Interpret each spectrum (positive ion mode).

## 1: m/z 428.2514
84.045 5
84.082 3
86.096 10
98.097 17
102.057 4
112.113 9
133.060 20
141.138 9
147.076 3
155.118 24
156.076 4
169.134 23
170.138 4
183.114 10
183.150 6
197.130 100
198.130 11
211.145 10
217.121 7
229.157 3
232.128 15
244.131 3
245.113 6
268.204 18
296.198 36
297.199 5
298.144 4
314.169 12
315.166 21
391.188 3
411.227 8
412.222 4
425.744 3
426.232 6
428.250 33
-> Likely formula C19H33N5O6 ([M+H]+, ion C19H34N5O6+). Estimated probability 0.93. Observed at 1.6 min.
Assigned peaks: 428.250 = C19H34N5O6+ (precursor); 315.166 = C13H23N4O5+; 314.169 = C14H24N3O5+; 245.113 = C10H17N2O5+; 232.128 = C9H18N3O4+; 211.145 = C11H19N2O2+; 183.150 = C10H19N2O+; 169.134 = C9H17N2O+; 155.118 = C8H15N2O+; 141.138 = C8H17N2+; 133.060 = C4H9N2O3+; 98.097 = C6H12N+; 86.096 = C5H12N+; 84.045 = C4H6NO+

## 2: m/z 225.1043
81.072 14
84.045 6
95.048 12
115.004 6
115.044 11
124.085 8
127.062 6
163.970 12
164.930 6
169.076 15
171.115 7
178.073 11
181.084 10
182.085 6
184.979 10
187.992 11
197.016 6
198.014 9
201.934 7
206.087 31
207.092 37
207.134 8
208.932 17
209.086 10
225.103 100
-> Tentative composition C14H13N2O+. This spectrum alone may not be enough to confirm it. Observed at 3.8 min.

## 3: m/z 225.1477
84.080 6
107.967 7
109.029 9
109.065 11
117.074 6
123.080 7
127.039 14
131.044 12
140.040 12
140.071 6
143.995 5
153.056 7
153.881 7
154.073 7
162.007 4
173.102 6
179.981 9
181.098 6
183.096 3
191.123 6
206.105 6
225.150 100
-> By mass alone: 109.029 C6H5O2+. Observed at 4.5 min.

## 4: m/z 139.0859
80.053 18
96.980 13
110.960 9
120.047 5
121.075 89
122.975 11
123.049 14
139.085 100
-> Likely formula C7H10N2O ([M+H]+, ion C7H11N2O+). A better scan would help confirm this. Estimated probability 0.75. Observed at 11.5 min.
Candidates for C7H10N2O [M+H]+, with the chance of each: 2-(3-methylpyrazin-2-yl)ethanol, Cc1nccnc1CCO, p=24%; 2-(6-methylpyrazin-2-yl)ethanol, Cc1cncc(CCO)n1, p=17%; 2-(5-methylpyrazin-2-yl)ethanol, Cc1cnc(CCO)cn1, p=4%; 3-(2-methyl-1H-imidazol-5-yl)prop-2-en-1-ol, Cc1ncc(C=CCO)[nH]1, p=3%; not listed, p=52%
Assigned peaks: 139.085 = C7H11N2O+ (precursor); 121.075 = C7H9N2+

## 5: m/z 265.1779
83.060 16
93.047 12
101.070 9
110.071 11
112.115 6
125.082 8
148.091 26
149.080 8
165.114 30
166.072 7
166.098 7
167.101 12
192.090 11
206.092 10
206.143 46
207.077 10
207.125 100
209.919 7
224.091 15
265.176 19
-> By mass alone: 110.071 C5H8N3+, 101.070 C4H9N2O+. Observed at 12.1 min.

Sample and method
Species: Escherichia coli
Acquired on: maXis 4G
Preparation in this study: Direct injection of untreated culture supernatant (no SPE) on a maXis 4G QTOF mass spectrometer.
This injection: extract: untreated, no SPE; material: culture supernatant; setting: American Gut bloom isolates; method: direct injection, maXis 4G
Study: AMG Bloom Attack untreated supernatant
MassIVE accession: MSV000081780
